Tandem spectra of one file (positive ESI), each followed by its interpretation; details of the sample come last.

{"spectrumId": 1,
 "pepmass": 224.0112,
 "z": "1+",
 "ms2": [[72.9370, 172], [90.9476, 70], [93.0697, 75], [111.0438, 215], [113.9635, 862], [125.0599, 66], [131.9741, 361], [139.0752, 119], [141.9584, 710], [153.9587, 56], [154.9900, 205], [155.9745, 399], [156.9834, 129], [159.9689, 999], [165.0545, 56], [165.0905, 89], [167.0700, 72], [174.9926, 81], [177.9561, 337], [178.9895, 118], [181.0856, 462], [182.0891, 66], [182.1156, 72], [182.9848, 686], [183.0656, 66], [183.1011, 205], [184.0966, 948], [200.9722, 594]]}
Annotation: Likely iron adduct ion: FeC7H10N3O2+. Estimated probability 0.90. Eluted at 7.0 min.

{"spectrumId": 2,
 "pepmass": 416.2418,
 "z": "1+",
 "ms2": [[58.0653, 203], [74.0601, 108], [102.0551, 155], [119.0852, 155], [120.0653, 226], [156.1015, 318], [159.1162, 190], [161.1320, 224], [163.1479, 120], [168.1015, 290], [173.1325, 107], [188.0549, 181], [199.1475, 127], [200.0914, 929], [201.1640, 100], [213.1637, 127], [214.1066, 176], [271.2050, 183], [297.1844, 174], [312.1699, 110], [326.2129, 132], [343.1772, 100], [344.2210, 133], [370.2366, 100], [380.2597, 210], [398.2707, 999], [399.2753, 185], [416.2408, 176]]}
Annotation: Ion C24H34NO5+, likely [M+H]+ of C24H33NO5; structure open. Estimated probability 0.78. Eluted at 7.0 min.
Fragment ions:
  58.0653 C3H8N+
  74.0601 C3H8NO+
  102.0551 C4H8NO2+
  119.0852 C9H11+
  120.0653 C4H10NO3+
  156.1015 C8H14NO2+
  159.1162 C12H15+
  161.1320 C12H17+
  163.1479 C12H19+
  168.1015 C9H14NO2+
  173.1325 C13H17+
  188.0549 C7H10NO5+
  199.1475 C15H19+
  200.0914 C9H14NO4+
  201.1640 C15H21+
  213.1637 C16H21+
  214.1066 C10H16NO4+
  271.2050 C19H27O+
  297.1844 C20H25O2+
  343.1772 C20H25NO4+•
  344.2210 C21H30NO3+
  370.2366 C23H32NO3+
  416.2408 precursor

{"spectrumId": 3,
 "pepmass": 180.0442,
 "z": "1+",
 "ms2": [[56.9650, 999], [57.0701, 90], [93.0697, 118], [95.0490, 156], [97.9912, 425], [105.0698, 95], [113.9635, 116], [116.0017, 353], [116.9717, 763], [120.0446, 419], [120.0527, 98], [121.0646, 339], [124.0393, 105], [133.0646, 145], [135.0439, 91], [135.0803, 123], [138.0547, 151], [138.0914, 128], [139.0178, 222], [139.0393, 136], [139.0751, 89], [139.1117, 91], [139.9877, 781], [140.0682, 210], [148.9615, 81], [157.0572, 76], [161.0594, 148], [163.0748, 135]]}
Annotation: Small ions: 105.0698 C8H9+, 57.0701 C4H9+. Eluted at 7.0 min.

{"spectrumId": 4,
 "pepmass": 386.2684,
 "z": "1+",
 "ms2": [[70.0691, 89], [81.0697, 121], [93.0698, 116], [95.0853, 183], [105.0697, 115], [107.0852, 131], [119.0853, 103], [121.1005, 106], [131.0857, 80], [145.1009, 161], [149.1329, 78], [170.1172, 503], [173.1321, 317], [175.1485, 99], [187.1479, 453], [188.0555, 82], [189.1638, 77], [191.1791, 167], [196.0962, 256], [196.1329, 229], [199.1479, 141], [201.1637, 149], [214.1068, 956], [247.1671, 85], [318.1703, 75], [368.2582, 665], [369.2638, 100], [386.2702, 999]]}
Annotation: Ion C24H36NO3+, likely [M+H]+ of C24H35NO3; structure open. Estimated probability 0.81. Eluted at 7.0 min.
Fragment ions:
  81.0697 C6H9+
  93.0698 C7H9+
  95.0853 C7H11+
  105.0697 C8H9+
  107.0852 C8H11+
  119.0853 C9H11+
  121.1005 C9H13+
  131.0857 C10H11+
  145.1009 C11H13+
  149.1329 C11H17+
  170.1172 C9H16NO2+
  173.1321 C13H17+
  175.1485 C13H19+
  187.1479 C14H19+
  189.1638 C14H21+
  191.1791 C14H23+
  196.0962 C10H14NO3+
  196.1329 C11H18NO2+
  199.1479 C15H19+
  201.1637 C15H21+
  368.2582 C24H34NO2+
  386.2702 precursor

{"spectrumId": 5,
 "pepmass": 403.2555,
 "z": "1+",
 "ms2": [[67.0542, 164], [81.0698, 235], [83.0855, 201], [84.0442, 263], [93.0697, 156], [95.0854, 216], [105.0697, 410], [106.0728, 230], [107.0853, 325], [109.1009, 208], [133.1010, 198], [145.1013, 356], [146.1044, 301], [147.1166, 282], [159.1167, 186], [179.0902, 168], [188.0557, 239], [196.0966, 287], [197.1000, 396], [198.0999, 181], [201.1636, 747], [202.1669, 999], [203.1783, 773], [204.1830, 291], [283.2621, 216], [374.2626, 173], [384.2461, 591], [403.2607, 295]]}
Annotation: Small ions: 159.1167 C12H15+, 147.1166 C11H15+, 145.1013 C11H13+, 133.1010 C10H13+, 109.1009 C8H13+, 107.0853 C8H11+, 105.0697 C8H9+, 95.0854 C7H11+, 93.0697 C7H9+, 84.0442 C4H6NO+, 83.0855 C6H11+, 81.0698 C6H9+, 67.0542 C5H7+. Possible markers: 84.0442 (glutamate or glutamine fragment). Eluted at 7.0 min.

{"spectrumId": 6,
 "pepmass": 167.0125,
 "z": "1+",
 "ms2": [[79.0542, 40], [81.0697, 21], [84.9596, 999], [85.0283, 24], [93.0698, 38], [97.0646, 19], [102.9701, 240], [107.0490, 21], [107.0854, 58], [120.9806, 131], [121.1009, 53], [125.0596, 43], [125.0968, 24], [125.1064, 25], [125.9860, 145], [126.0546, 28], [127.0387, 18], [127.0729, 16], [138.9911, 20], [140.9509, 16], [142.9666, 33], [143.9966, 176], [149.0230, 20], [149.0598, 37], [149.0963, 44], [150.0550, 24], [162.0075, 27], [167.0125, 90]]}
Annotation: Reads as inorganic or metal-containing ion. Estimated probability 0.80. Eluted at 7.0 min.

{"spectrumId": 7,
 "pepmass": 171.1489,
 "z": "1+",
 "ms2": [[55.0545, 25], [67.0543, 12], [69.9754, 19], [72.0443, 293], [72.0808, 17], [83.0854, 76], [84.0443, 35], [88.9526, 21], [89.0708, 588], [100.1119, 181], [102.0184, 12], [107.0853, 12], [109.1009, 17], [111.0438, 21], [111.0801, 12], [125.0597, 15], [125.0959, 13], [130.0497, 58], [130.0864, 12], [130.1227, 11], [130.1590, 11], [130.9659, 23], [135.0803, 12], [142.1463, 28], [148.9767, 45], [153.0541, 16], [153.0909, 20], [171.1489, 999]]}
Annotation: Tentatively 3-Cyclohexyl-1,1-dimethylurea, CN(C)C(=O)NC1CCCCC1 (C9H18N2O, [M+H]+). Estimated probability 0.63. Eluted at 7.0 min.
Fragment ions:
  55.0545 C4H7+
  72.0443 C3H6NO+
  83.0854 C6H11+
  84.0443 C4H6NO+
  89.0708 C3H9N2O+
  100.1119 C6H14N+
  171.1489 precursor
Structure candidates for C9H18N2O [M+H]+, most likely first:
  3-Cyclohexyl-1,1-dimethylurea, CN(C)C(=O)NC1CCCCC1 0.63
  none of these 0.37

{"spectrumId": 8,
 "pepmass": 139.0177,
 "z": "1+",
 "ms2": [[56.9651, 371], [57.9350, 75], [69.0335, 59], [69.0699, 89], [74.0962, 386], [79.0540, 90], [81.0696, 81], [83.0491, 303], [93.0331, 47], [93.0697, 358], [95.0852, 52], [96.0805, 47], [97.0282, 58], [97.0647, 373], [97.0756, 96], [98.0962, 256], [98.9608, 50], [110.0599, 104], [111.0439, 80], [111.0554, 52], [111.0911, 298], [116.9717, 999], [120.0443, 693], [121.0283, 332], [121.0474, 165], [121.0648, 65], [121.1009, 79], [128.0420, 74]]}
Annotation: No annotation. Eluted at 7.1 min.

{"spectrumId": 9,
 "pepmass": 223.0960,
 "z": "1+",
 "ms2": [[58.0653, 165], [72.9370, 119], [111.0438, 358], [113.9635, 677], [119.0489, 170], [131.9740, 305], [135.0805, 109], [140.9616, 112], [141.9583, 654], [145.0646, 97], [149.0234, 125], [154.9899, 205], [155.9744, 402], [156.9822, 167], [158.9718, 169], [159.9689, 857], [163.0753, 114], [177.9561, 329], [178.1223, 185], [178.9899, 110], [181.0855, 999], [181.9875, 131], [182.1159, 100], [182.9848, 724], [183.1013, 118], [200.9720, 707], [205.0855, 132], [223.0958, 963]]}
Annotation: Ion C12H15O4+, likely [M+H]+ of C12H14O4; structure open. Some main peaks are unassigned, so the spectrum may be mixed. Eluted at 7.1 min.

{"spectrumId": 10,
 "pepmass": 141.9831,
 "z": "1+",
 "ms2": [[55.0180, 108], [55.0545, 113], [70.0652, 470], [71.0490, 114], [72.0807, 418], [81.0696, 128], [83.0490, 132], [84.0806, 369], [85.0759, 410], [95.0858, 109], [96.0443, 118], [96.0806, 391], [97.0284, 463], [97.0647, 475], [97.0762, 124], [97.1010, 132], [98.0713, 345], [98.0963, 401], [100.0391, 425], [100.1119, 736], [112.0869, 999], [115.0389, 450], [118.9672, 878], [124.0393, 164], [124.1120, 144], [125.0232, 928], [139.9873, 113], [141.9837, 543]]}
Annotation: Not annotated. Eluted at 7.2 min.

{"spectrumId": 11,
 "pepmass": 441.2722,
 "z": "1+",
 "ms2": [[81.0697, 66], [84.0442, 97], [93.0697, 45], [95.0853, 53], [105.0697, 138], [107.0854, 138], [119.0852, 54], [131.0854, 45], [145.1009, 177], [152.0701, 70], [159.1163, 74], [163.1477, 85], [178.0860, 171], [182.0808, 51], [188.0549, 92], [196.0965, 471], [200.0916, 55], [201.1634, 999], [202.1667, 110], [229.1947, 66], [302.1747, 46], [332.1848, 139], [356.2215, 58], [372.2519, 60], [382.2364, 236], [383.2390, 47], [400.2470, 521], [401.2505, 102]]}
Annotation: Ion formula probably C26H37N2O4+. This ion alone may not settle the call. Estimated probability 0.60. Eluted at 7.2 min.
Fragment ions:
  81.0697 C6H9+
  84.0442 C4H6NO+
  93.0697 C7H9+
  95.0853 C7H11+
  105.0697 C8H9+
  107.0854 C8H11+
  119.0852 C9H11+
  131.0854 C10H11+
  145.1009 C11H13+
  152.0701 C8H10NO2+
  159.1163 C12H15+
  163.1477 C12H19+
  178.0860 C10H12NO2+
  182.0808 C9H12NO3+
  196.0965 C10H14NO3+
  200.0916 C9H14NO4+
  201.1634 C15H21+
  229.1947 C17H25+
  302.1747 C18H24NO3+
  332.1848 C19H26NO4+
  356.2215 C22H30NO3+
  372.2519 C23H34NO3+
  382.2364 C24H32NO3+
  400.2470 C24H34NO4+

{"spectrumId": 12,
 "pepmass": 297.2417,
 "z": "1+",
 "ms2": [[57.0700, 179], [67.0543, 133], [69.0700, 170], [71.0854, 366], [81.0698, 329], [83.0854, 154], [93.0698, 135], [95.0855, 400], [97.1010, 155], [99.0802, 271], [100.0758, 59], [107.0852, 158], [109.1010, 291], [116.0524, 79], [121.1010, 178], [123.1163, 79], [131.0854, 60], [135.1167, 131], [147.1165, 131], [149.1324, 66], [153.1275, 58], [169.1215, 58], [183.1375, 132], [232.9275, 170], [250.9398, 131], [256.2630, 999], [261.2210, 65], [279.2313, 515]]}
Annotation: Composition C18H33O3+; not identified further. May be an in-source fragment. Estimated probability 1.00. Eluted at 7.2 min.
Fragment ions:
  57.0700 C4H9+
  67.0543 C5H7+
  69.0700 C5H9+
  71.0854 C5H11+
  81.0698 C6H9+
  83.0854 C6H11+
  93.0698 C7H9+
  95.0855 C7H11+
  97.1010 C7H13+
  99.0802 C6H11O+
  107.0852 C8H11+
  109.1010 C8H13+
  121.1010 C9H13+
  123.1163 C9H15+
  131.0854 C10H11+
  135.1167 C10H15+
  147.1165 C11H15+
  149.1324 C11H17+
  153.1275 C10H17O+
  169.1215 C10H17O2+
  183.1375 C11H19O2+
  261.2210 C18H29O+
  279.2313 C18H31O2+

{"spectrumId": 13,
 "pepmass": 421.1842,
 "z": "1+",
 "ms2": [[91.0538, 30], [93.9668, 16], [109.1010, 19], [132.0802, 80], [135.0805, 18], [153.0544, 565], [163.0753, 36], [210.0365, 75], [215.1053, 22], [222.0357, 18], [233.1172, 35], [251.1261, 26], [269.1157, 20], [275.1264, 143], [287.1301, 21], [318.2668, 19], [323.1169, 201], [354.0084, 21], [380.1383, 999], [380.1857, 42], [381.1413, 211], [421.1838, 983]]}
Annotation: Ion C22H29O8+, likely [M+H]+ of C22H28O8; structure open. Eluted at 7.2 min.

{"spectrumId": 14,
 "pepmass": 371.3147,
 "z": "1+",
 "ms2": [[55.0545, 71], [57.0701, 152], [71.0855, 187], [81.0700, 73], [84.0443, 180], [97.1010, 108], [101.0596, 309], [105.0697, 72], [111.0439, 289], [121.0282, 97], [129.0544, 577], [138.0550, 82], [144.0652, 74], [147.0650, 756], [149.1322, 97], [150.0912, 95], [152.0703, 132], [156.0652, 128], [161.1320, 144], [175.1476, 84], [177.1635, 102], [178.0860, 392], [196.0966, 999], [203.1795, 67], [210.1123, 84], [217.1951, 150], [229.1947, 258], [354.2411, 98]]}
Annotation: Ion formula probably C22H43O4+. Estimated probability 0.88. Eluted at 7.3 min.
Fragment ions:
  55.0545 C4H7+
  57.0701 C4H9+
  71.0855 C5H11+
  81.0700 C6H9+
  97.1010 C7H13+
  101.0596 C5H9O2+
  105.0697 C8H9+
  111.0439 C6H7O2+
  129.0544 C6H9O3+
  147.0650 C6H11O4+
  149.1322 C11H17+
  161.1320 C12H17+
  175.1476 C13H19+
  177.1635 C13H21+
  203.1795 C15H23+

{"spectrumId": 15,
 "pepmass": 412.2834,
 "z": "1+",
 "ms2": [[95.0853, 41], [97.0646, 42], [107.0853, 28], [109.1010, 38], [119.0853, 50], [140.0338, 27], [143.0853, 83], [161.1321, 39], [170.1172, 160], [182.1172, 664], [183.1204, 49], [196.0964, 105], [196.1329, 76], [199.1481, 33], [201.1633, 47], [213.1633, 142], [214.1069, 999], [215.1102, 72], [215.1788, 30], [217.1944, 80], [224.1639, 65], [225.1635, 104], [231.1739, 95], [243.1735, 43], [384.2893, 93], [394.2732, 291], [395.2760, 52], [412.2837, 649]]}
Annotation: Composition C26H38NO3+; not identified further. Estimated probability 0.99. Eluted at 7.3 min.
Fragment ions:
  95.0853 C7H11+
  97.0646 C6H9O+
  119.0853 C9H11+
  143.0853 C11H11+
  170.1172 C9H16NO2+
  182.1172 C10H16NO2+
  196.0964 C10H14NO3+
  196.1329 C11H18NO2+
  201.1633 C15H21+
  213.1633 C16H21+
  217.1944 C16H25+
  224.1639 C13H22NO2+
  225.1635 C17H21+
  231.1739 C16H23O+
  243.1735 C17H23O+
  384.2893 C25H38NO2+
  394.2732 C26H36NO2+
  412.2837 precursor

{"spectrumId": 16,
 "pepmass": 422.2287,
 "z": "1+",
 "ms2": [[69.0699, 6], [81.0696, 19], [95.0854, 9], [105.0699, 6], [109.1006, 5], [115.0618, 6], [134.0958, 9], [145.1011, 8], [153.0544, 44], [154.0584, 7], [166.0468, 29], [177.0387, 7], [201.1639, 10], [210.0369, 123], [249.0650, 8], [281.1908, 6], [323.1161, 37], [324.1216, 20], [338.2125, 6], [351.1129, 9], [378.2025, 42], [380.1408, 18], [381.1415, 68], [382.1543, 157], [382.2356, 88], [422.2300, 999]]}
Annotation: Ion formula probably C24H33NNaO4+. A better scan would help confirm this. Eluted at 7.3 min.

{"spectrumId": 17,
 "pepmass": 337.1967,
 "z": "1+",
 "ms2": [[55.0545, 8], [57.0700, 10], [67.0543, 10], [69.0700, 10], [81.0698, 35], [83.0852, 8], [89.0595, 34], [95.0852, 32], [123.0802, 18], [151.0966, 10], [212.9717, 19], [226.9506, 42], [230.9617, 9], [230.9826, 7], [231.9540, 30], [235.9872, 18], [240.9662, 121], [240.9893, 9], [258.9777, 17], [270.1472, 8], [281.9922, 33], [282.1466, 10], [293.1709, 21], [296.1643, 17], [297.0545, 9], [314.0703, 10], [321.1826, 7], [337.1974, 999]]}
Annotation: Small ions: 151.0966 C6H15O4+, 123.0802 C8H11O+, 95.0852 C7H11+, 89.0595 C4H9O2+, 83.0852 C6H11+, 81.0698 C6H9+, 69.0700 C5H9+, 67.0543 C5H7+, 57.0700 C4H9+, 55.0545 C4H7+. Possible markers: 89.0595 (polyethylene glycol unit). Eluted at 7.3 min.

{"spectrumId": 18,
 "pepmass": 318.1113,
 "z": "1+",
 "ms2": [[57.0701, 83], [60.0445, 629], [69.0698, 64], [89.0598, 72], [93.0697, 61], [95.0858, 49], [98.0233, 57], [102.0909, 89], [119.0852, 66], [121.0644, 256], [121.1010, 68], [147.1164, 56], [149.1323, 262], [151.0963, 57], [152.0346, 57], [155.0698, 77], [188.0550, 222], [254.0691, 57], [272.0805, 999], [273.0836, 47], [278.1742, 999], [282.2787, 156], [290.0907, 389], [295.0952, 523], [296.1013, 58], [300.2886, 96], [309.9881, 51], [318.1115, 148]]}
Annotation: Small ions: 155.0698 C8H11O3+, 151.0963 C6H15O4+, 149.1323 C11H17+, 147.1164 C11H15+, 121.1010 C9H13+, 121.0644 C8H9O+, 119.0852 C9H11+, 102.0909 C5H12NO+, 98.0233 C4H4NO2+, 93.0697 C7H9+, 89.0598 C4H9O2+, 69.0698 C5H9+, 60.0445 C2H6NO+, 57.0701 C4H9+. Eluted at 7.3 min.

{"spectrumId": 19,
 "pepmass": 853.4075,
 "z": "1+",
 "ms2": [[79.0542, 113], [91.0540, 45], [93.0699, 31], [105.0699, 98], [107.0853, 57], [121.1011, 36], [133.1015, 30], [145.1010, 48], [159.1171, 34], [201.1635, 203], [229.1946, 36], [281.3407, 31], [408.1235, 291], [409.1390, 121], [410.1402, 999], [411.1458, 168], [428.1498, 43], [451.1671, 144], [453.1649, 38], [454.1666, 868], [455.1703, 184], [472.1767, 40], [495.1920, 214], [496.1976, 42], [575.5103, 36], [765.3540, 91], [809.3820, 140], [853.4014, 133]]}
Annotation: Small ions: 107.0853 C8H11+, 105.0699 C8H9+, 79.0542 C6H7+. Eluted at 7.3 min.

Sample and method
Mass spectrometer: Q Exactive
Preparation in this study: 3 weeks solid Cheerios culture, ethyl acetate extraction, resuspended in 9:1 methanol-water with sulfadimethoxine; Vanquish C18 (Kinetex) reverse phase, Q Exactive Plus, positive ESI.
Run type: medium control
Extract: ethyl acetate
Time: 3 weeks
Material: fungal culture extract
Method: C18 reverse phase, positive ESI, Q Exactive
Dataset: Chemical and Genetic Fungal Diversity
